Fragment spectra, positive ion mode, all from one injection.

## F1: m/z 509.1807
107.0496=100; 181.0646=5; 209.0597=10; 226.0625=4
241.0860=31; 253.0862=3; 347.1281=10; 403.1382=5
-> Fragments with one fitting formula: 107.0496 C7H7O+. Formula candidates: C20H33N2O11S+ 0.22. Collision energy 27.5.

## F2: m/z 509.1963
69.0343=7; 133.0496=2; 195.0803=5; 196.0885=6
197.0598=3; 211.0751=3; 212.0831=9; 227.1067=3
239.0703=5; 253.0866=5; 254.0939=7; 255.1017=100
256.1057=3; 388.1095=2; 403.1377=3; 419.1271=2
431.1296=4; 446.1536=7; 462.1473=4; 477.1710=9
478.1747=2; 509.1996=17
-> Tentative composition C32H29O6+. Estimated probability 0.69. Collision energy 27.5.
Peak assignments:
  69.0343 C4H5O+
  195.0803 C14H11O+
  239.0703 C15H11O3+
  253.0866 C16H13O3+
  255.1017 C16H15O3+
  431.1296 C29H19O4+
  477.1710 C31H25O5+
  509.1996 C32H29O6+ (precursor)

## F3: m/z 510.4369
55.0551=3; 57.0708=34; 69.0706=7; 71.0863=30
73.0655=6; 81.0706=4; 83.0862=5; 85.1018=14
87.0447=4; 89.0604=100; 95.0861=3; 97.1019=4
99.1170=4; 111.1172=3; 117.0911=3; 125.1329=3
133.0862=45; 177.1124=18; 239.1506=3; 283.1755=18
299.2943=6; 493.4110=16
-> [M+NH4]+ of C27H56O7; a weak lead is CCCCCCCCCCCCCCCOCCOCCOCCOCCOCCOCCO or something close to it. Class: Organooxygen compounds. Estimated probability 0.52. Collision energy 27.5.
Peak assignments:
  57.0708 C4H9+
  69.0706 C5H9+
  71.0863 C5H11+
  73.0655 C4H9O+
  81.0706 C6H9+
  83.0862 C6H11+
  85.1018 C6H13+
  97.1019 C7H13+
  283.1755 C12H27O7+
  493.4110 C27H57O7+
Chance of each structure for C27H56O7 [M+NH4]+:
  CCCCCCCCCCCCCCCOCCOCCOCCOCCOCCOCCO (0.36)
  CCCCCCCCCCCCOCCOCCOCCOCCOCCOCCOC(C)C (0.05)
  something else (0.59)

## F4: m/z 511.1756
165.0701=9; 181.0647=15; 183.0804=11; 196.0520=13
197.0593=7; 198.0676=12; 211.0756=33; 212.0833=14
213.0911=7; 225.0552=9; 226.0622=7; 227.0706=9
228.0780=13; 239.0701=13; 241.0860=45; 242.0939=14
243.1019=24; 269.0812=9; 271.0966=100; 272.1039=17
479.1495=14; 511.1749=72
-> Formula candidates: C23H31N2O9S+ 0.08. Collision energy 27.5.

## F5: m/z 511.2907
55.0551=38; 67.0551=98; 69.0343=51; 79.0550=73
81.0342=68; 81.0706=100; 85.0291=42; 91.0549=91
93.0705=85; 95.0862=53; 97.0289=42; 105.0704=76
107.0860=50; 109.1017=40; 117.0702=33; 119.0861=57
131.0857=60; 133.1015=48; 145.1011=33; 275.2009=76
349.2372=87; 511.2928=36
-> Tentative composition C27H43O9+. Estimated probability 0.81. Collision energy 27.5.
Peak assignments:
  55.0551 C4H7+
  67.0551 C5H7+
  69.0343 C4H5O+
  79.0550 C6H7+
  81.0342 C5H5O+
  81.0706 C6H9+
  85.0291 C4H5O2+
  91.0549 C7H7+
  93.0705 C7H9+
  95.0862 C7H11+
  97.0289 C5H5O2+
  105.0704 C8H9+
  107.0860 C8H11+
  109.1017 C8H13+
  117.0702 C9H9+
  119.0861 C9H11+
  131.0857 C10H11+
  133.1015 C10H13+
  145.1011 C11H13+
  275.2009 C18H27O2+
  511.2928 C27H43O9+ (precursor)

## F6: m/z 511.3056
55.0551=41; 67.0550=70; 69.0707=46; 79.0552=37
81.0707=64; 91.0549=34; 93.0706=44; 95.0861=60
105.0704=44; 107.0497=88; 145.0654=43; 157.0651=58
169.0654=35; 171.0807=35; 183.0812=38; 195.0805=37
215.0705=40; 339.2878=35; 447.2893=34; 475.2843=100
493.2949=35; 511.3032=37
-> Fragments with one fitting formula: 107.0497 C7H7O+, 105.0704 C8H9+, 95.0861 C7H11+, 93.0706 C7H9+, 91.0549 C7H7+. Possible markers: 91.0549 (benzyl or tropylium). Collision energy 27.5.

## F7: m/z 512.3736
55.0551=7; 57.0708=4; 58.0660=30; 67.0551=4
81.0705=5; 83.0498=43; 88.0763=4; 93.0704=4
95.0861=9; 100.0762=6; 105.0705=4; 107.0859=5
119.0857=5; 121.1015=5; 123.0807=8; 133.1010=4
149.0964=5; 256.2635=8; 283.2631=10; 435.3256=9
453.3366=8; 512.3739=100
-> Tentative composition C32H50NO4+. Estimated probability 0.78. Collision energy 27.5.
Peak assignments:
  55.0551 C4H7+
  57.0708 C4H9+
  67.0551 C5H7+
  81.0705 C6H9+
  83.0498 C5H7O+
  93.0704 C7H9+
  95.0861 C7H11+
  105.0705 C8H9+
  107.0859 C8H11+
  119.0857 C9H11+
  121.1015 C9H13+
  123.0807 C8H11O+
  133.1010 C10H13+
  149.0964 C10H13O+
  256.2635 C16H34NO+
  283.2631 C18H35O2+
  453.3366 C30H45O3+
  512.3739 C32H50NO4+ (precursor)

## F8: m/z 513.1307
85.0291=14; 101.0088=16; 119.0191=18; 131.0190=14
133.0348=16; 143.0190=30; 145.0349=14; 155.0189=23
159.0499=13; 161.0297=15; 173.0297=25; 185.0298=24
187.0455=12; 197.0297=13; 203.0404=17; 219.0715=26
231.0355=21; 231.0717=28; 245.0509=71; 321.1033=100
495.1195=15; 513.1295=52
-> Fragments with one fitting formula: 85.0291 C4H5O2+. Collision energy 27.5.

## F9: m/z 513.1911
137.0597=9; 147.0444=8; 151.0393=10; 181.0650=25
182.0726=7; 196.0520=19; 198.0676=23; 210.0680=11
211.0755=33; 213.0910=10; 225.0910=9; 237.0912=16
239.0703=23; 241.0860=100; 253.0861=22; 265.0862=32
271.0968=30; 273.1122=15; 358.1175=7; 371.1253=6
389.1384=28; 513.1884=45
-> Tentative composition C31H29O7+. Estimated probability 0.61. Collision energy 27.5.
Peak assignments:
  137.0597 C8H9O2+
  147.0444 C9H7O2+
  151.0393 C8H7O3+
  181.0650 C13H9O+
  196.0520 C13H8O2+•
  198.0676 C13H10O2+•
  210.0680 C14H10O2+•
  211.0755 C14H11O2+
  213.0910 C14H13O2+
  225.0910 C15H13O2+
  237.0912 C16H13O2+
  239.0703 C15H11O3+
  241.0860 C15H13O3+
  253.0861 C16H13O3+
  265.0862 C17H13O3+
  271.0968 C16H15O4+
  273.1122 C16H17O4+
  389.1384 C24H21O5+
  513.1884 C31H29O7+ (precursor)
Chance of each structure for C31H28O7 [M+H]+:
  COc1cc(O)cc(C2c3c(cc(OC)c4c3CCc3cc(O)ccc3-4)OC2c2ccc(O)c(OC)c2)c1 (0.15)
  COc1cc(C2c3c(ccc4c3CCc3cc(O)ccc3-4)OC2c2cc(OC)c(O)c(OC)c2)ccc1O (0.04)
  something else (0.81)

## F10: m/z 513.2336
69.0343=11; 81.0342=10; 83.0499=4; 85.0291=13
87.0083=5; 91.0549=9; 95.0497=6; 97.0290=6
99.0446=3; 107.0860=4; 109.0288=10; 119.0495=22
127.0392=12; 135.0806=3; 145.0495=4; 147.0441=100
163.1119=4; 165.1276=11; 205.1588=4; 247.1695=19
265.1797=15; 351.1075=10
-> Tentative composition C25H37O11+. Estimated probability 0.57. Collision energy 27.5.
Peak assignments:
  69.0343 C4H5O+
  81.0342 C5H5O+
  83.0499 C5H7O+
  85.0291 C4H5O2+
  87.0083 C3H3O3+
  91.0549 C7H7+
  95.0497 C6H7O+
  97.0290 C5H5O2+
  107.0860 C8H11+
  109.0288 C6H5O2+
  119.0495 C8H7O+
  127.0392 C6H7O3+
  147.0441 C9H7O2+
  165.1276 C11H17O+
  205.1588 C14H21O+
  247.1695 C16H23O2+
  265.1797 C16H25O3+
  351.1075 C17H19O8+

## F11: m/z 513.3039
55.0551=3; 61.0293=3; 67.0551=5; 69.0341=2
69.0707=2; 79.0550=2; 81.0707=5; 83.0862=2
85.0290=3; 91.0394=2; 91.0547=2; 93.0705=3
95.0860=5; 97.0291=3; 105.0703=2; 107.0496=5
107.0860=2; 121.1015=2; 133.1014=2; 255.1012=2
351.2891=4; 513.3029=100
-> Fragments with one fitting formula: 133.1014 C10H13+, 121.1015 C9H13+, 107.0860 C8H11+, 107.0496 C7H7O+, 105.0703 C8H9+, 97.0291 C5H5O2+, 95.0860 C7H11+, 93.0705 C7H9+, 91.0547 C7H7+, 91.0394 C3H7O3+, 85.0290 C4H5O2+, 83.0862 C6H11+, 81.0707 C6H9+, 69.0341 C4H5O+. Possible markers: 91.0547 (benzyl or tropylium). Collision energy 27.5.

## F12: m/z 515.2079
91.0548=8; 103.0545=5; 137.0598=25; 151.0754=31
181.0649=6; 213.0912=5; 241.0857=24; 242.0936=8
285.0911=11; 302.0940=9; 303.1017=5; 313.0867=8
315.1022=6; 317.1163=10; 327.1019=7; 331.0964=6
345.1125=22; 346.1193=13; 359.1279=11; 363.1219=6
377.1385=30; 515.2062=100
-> Ion C31H31O7+, likely [M+H]+ of C31H30O7; structure open. Estimated probability 0.76. Collision energy 27.5.
Peak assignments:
  91.0548 C7H7+
  103.0545 C8H7+
  137.0598 C8H9O2+
  151.0754 C9H11O2+
  181.0649 C13H9O+
  213.0912 C14H13O2+
  242.0936 C15H14O3+•
  285.0911 C20H13O2+
  302.0940 C20H14O3+•
  303.1017 C20H15O3+
  313.0867 C21H13O3+
  315.1022 C21H15O3+
  327.1019 C22H15O3+
  345.1125 C22H17O4+
  359.1279 C23H19O4+
  377.1385 C23H21O5+
  515.2062 C31H31O7+ (precursor)

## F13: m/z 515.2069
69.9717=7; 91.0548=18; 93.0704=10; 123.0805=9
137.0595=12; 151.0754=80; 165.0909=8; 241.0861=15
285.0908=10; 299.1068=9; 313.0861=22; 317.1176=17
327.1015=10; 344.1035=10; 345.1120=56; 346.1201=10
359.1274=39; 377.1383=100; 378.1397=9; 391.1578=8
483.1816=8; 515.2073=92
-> Ion C31H31O7+, likely [M+H]+ of C31H30O7; structure open. Collision energy 27.5.

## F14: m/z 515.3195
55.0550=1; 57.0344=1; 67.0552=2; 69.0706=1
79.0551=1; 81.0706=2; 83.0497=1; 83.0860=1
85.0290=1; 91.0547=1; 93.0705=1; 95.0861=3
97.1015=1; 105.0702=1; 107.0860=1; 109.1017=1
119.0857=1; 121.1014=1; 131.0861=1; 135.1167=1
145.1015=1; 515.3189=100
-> Fragments with one fitting formula: 145.1015 C11H13+, 131.0861 C10H11+, 121.1014 C9H13+, 119.0857 C9H11+, 109.1017 C8H13+, 107.0860 C8H11+, 105.0702 C8H9+, 97.1015 C7H13+, 95.0861 C7H11+, 93.0705 C7H9+, 91.0547 C7H7+, 85.0290 C4H5O2+, 83.0860 C6H11+, 83.0497 C5H7O+, 81.0706 C6H9+, 69.0706 C5H9+. Possible markers: 91.0547 (benzyl or tropylium). Collision energy 27.5.

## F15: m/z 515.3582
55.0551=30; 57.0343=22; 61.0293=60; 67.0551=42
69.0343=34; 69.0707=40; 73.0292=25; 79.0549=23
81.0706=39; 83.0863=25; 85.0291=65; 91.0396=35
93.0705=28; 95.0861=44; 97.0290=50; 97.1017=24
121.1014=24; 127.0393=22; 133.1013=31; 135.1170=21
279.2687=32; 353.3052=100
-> Tentative composition C28H51O8+. Estimated probability 0.61. Collision energy 27.5.
Peak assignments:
  55.0551 C4H7+
  57.0343 C3H5O+
  61.0293 C2H5O2+
  67.0551 C5H7+
  69.0343 C4H5O+
  69.0707 C5H9+
  73.0292 C3H5O2+
  79.0549 C6H7+
  81.0706 C6H9+
  83.0863 C6H11+
  85.0291 C4H5O2+
  91.0396 C3H7O3+
  93.0705 C7H9+
  95.0861 C7H11+
  97.0290 C5H5O2+
  97.1017 C7H13+
  121.1014 C9H13+
  127.0393 C6H7O3+
  133.1013 C10H13+
  135.1170 C10H15+
  279.2687 C19H35O+
  353.3052 C22H41O3+

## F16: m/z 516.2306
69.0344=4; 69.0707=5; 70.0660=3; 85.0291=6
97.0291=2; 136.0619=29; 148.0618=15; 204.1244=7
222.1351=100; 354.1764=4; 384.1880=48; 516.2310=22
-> [M+H]+ of C21H33N5O10; a weak lead is CC(CCNc1ncnc2c1ncn2C1OC(CO)C(O)C1O)COC1OC(CO)C(O)C(O)C1O or something close to it. Estimated probability 0.60. Collision energy 27.5.
Peak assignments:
  69.0707 C5H9+
  85.0291 C4H5O2+
  136.0619 C5H6N5+
  516.2310 C21H34N5O10+ (precursor)
Chance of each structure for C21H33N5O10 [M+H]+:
  CC(CCNc1ncnc2c1ncn2C1OC(CO)C(O)C1O)COC1OC(CO)C(O)C(O)C1O (0.60)
  something else (0.40)

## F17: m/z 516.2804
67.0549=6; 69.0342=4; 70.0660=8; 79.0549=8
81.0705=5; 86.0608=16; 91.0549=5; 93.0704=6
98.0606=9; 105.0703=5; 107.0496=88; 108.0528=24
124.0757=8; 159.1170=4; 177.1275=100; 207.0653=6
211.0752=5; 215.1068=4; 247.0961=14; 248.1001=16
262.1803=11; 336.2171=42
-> Tentative composition C25H42NO10+. Estimated probability 0.57. Collision energy 27.5.
Peak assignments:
  67.0549 C5H7+
  69.0342 C4H5O+
  70.0660 C4H8N+
  79.0549 C6H7+
  81.0705 C6H9+
  86.0608 C4H8NO+
  91.0549 C7H7+
  93.0704 C7H9+
  98.0606 C5H8NO+
  105.0703 C8H9+
  107.0496 C7H7O+
  124.0757 C7H10NO+
  177.1275 C12H17O+
  207.0653 C11H11O4+
  211.0752 C14H11O2+
  215.1068 C14H15O2+
  262.1803 C16H24NO2+
  336.2171 C19H30NO4+

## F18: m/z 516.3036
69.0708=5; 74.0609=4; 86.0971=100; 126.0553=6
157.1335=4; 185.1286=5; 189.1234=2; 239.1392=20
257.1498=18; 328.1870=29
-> Fragments with one fitting formula: 126.0553 C6H8NO2+, 86.0971 C5H12N+. Possible markers: 86.0971 (leucine or isoleucine immonium). Collision energy 27.5.

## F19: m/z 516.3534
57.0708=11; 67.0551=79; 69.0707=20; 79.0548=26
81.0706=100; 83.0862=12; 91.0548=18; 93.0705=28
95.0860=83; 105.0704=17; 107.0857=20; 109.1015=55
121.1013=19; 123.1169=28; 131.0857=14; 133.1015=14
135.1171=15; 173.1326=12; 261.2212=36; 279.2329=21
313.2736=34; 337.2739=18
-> Ion C27H50NO8+, likely [M+NH4]+ of C27H46O8; structure open. Estimated probability 0.87. Collision energy 27.5.
Peak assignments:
  57.0708 C4H9+
  67.0551 C5H7+
  69.0707 C5H9+
  79.0548 C6H7+
  81.0706 C6H9+
  83.0862 C6H11+
  91.0548 C7H7+
  93.0705 C7H9+
  95.0860 C7H11+
  105.0704 C8H9+
  107.0857 C8H11+
  109.1015 C8H13+
  121.1013 C9H13+
  123.1169 C9H15+
  131.0857 C10H11+
  133.1015 C10H13+
  135.1171 C10H15+
  173.1326 C13H17+
  261.2212 C18H29O+
  279.2329 C18H31O2+
  337.2739 C21H37O3+

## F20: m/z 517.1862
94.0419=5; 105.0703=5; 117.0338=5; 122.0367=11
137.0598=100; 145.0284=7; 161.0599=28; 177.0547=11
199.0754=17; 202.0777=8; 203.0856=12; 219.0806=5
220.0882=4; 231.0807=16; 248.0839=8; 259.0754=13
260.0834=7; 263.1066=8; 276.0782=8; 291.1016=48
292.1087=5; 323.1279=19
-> Ion C30H29O8+, likely [M+H]+ of C30H28O8; structure open. Estimated probability 0.75. Collision energy 27.5.
Peak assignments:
  105.0703 C8H9+
  117.0338 C8H5O+
  122.0367 C7H6O2+•
  137.0598 C8H9O2+
  145.0284 C9H5O2+
  161.0599 C10H9O2+
  177.0547 C10H9O3+
  199.0754 C13H11O2+
  203.0856 C16H11+
  219.0806 C16H11O+
  231.0807 C17H11O+
  259.0754 C18H11O2+
  263.1066 C18H15O2+
  291.1016 C19H15O3+
  323.1279 C20H19O4+

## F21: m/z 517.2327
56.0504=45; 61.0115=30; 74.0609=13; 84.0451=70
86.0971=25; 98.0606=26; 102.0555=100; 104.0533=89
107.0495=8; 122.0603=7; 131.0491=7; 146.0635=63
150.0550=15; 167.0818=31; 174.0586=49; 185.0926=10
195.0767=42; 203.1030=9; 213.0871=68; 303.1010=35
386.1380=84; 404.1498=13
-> Tentative composition C22H37N4O8S+. Estimated probability 0.59. Collision energy 27.5.
Peak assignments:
  56.0504 C3H6N+
  61.0115 C2H5S+
  74.0609 C3H8NO+
  84.0451 C4H6NO+
  86.0971 C5H12N+
  98.0606 C5H8NO+
  102.0555 C4H8NO2+
  104.0533 C4H10NS+
  107.0495 C7H7O+
  122.0603 C7H8NO+
  131.0491 C9H7O+
  146.0635 C6H12NOS+
  150.0550 C8H8NO2+
  167.0818 C8H11N2O2+
  174.0586 C7H12NO2S+
  185.0926 C8H13N2O3+
  195.0767 C9H11N2O3+
  203.1030 C8H15N2O4+
  213.0871 C9H13N2O4+
  303.1010 C12H19N2O5S+
  386.1380 C16H24N3O6S+
  404.1498 C16H26N3O7S+

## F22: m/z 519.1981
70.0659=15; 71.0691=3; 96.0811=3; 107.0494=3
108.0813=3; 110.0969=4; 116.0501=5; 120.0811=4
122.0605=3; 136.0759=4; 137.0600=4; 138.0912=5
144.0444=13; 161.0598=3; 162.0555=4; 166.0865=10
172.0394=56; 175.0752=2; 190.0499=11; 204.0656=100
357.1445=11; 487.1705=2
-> Fragments with one fitting formula: 144.0444 C9H6NO+, 116.0501 C8H6N+. Formula candidates: C25H31N2O10+ 0.42. Collision energy 27.5.

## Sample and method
Species named by the depositors: Bletilla striata
Mass spectrometer: Q Exactive
Data set: Reference metabolome of Bletilla striata, several tissues, redundant spectra removed
